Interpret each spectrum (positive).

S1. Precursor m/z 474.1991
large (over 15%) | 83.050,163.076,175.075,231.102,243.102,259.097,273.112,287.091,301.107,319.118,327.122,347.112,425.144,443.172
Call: Best ion formula, uncertain: C21H32NO11+. RT = 6.5 min.
Peak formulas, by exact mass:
- 83.050 C5H7O+
- 163.076 C10H11O2+
- 175.075 C11H11O2+
- 231.102 C14H15O3+
- 243.102 C15H15O3+
- 259.097 C15H15O4+
- 327.122 C19H19O5+ loss of C2H13NO6
- 347.112 C18H19O7+ loss of C3H13NO4
- 425.144 C20H25O10+ loss of CH7NO

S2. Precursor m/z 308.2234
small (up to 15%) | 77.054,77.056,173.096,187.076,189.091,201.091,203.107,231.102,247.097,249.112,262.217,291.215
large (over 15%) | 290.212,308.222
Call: C18H30NO3+; most likely C18H29NO3 as [M+H]+. No structure assigned. RT = 6.5 min.
Ranked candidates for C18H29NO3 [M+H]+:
- O=C(O)CC1(CN2CC3(CCCCC3)CC2=O)CCCCC1 (29%)
- something else (71%)
Peak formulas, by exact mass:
- 262.217 C17H28NO+ loss of CH2O2
- 290.212 C18H28NO2+ loss of H2O
- 308.222 C18H30NO3+ precursor

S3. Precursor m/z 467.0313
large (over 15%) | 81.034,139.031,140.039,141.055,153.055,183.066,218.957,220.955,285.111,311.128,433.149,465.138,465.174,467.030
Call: By mass alone: 81.034 C5H5O+. RT = 6.5 min

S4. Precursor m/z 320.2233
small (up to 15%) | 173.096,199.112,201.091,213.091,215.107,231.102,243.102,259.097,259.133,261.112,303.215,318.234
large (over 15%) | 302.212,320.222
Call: Composition C19H30NO3+; not identified further. RT = 6.5 min

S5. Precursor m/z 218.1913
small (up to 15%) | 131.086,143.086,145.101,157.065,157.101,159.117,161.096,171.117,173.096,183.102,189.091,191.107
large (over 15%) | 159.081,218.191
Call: Neutral losses: C3H9N to 159.117. By mass alone: 159.117 C12H15+, 145.101 C11H13+, 131.086 C10H11+. RT = 6.6 min

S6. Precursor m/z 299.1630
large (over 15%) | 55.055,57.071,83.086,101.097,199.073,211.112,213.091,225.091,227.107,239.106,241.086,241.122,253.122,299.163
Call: Composition C12H28O6P+; not identified further. A better scan would help confirm this. RT = 6.6 min

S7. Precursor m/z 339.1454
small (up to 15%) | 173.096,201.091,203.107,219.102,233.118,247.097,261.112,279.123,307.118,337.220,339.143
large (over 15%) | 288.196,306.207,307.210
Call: C17H23O7+; most likely C17H22O7 as [M+H]+. No structure assigned. Some main peaks are unassigned, so the spectrum may be mixed. RT = 6.6 min

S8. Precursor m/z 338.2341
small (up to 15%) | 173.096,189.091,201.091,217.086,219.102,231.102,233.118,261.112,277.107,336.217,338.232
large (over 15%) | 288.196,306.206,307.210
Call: Best ion formula, uncertain: C19H32NO4+. RT = 6.6 min.
Peak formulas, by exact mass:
- 173.096 C12H13O+ loss of C7H19NO3
- 288.196 C18H26NO2+ loss of CH6O2
- 306.206 C18H28NO3+ loss of CH4O
- 338.232 C19H32NO4+ precursor

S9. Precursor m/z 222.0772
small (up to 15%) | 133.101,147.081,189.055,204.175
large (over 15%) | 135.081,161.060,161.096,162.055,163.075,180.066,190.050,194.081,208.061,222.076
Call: Best ion formula, uncertain: C11H12NO4+. RT = 6.6 min.
Peak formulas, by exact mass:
- 135.081 C9H11O+ loss of C2HNO3
- 147.081 C10H11O+ loss of CHNO3
- 161.060 C10H9O2+ loss of CH3NO2
- 162.055 C9H8NO2+ loss of C2H4O2
- 163.075 C10H11O2+ loss of CHNO2
- 180.066 C9H10NO3+ loss of C2H2O
- 190.050 C10H8NO3+ loss of CH4O
- 194.081 C10H12NO3+ loss of CO
- 208.061 C10H10NO4+ loss of CH2
- 222.076 C11H12NO4+ precursor

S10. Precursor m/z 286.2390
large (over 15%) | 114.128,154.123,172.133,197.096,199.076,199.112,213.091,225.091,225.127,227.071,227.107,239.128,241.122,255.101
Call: Best ion formula, uncertain: C16H32NO3+. Some main peaks are unassigned, so the spectrum may be mixed. RT = 6.6 min

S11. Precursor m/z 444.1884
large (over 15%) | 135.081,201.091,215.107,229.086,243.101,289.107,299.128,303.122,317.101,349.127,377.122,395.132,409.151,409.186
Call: Best ion formula, uncertain: C20H30NO10+. RT = 6.6 min.
Peak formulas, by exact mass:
- 135.081 C9H11O+
- 201.091 C13H13O2+
- 215.107 C14H15O2+
- 229.086 C14H13O3+
- 243.101 C15H15O3+
- 299.128 C18H19O4+ loss of C2H11NO6
- 303.122 C17H19O5+ loss of C3H11NO5
- 317.101 C17H17O6+ loss of C3H13NO4
- 349.127 C18H21O7+ loss of C2H9NO3
- 377.122 C19H21O8+ loss of CH9NO2
- 409.151 C20H25O9+ loss of H2O + NH3

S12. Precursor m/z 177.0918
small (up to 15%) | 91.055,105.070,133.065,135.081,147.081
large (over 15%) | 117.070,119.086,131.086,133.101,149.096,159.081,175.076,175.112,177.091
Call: Composition C11H13O2+; not identified further. RT = 6.7 min.
Peak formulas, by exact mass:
- 91.055 C7H7+ loss of C4H6O2
- 105.070 C8H9+ loss of C3H4O2
- 117.070 C9H9+ loss of C2H4O2
- 119.086 C9H11+ loss of C2H2O2
- 131.086 C10H11+ loss of CH2O2
- 133.065 C9H9O+ loss of C2H4O
- 133.101 C10H13+ loss of CO2
- 135.081 C9H11O+ loss of C2H2O
- 147.081 C10H11O+ loss of CH2O
- 149.096 C10H13O+ loss of CO
- 159.081 C11H11O+ loss of H2O
- 177.091 C11H13O2+ precursor

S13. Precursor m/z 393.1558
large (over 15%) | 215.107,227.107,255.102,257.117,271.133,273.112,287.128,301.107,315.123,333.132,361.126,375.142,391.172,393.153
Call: C20H25O8+; most likely C20H24O8 as [M+H]+. No structure assigned. RT = 6.7 min.
Peak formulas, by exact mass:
- 215.107 C14H15O2+ loss of C6H10O6
- 227.107 C15H15O2+ loss of C5H10O6
- 255.102 C16H15O3+ loss of C4H10O5
- 257.117 C16H17O3+ loss of C4H8O5
- 271.133 C17H19O3+ loss of C3H6O5
- 273.112 C16H17O4+ loss of C4H8O4
- 287.128 C17H19O4+ loss of C3H6O4
- 301.107 C17H17O5+ loss of C3H8O3
- 315.123 C18H19O5+ loss of C2H6O3
- 393.153 C20H25O8+ precursor

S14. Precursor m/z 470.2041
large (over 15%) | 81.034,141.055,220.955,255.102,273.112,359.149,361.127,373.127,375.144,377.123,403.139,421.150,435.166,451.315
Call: Best ion formula, uncertain: C22H32NO10+. RT = 6.7 min.
Peak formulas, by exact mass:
- 81.034 C5H5O+
- 141.055 C7H9O3+
- 255.102 C16H15O3+
- 273.112 C16H17O4+ loss of C6H15NO6
- 359.149 C20H23O6+ loss of C2H9NO4
- 361.127 C19H21O7+ loss of C3H11NO3
- 373.127 C20H21O7+ loss of C2H11NO3
- 375.144 C20H23O7+ loss of C2H9NO3
- 377.123 C19H21O8+ loss of C3H11NO2
- 403.139 C21H23O8+ loss of CH9NO2
- 421.150 C21H25O9+ loss of CH7NO
- 435.166 C22H27O9+ loss of H2O + NH3

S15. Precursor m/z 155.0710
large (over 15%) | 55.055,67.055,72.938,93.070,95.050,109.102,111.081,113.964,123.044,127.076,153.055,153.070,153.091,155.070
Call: Composition C8H11O3+; not identified further. RT = 6.7 min.
Peak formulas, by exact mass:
- 55.055 C4H7+ loss of C4H4O3
- 67.055 C5H7+ loss of C3H4O3
- 93.070 C7H9+ loss of CH2O3
- 95.050 C6H7O+ loss of C2H4O2
- 111.081 C7H11O+ loss of CO2
- 123.044 C7H7O2+ loss of CH4O
- 127.076 C7H11O2+ loss of CO
- 155.070 C8H11O3+ precursor

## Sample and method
Listed for the study as a whole: Synechococcus, environmental samples
Mass spectrometer: Q Exactive HF-X
Preparation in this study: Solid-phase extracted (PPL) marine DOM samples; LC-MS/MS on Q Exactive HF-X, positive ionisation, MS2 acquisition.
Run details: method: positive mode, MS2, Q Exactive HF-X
Dataset: DOM Interlab-LCMS 2021 - lab 18
MassIVE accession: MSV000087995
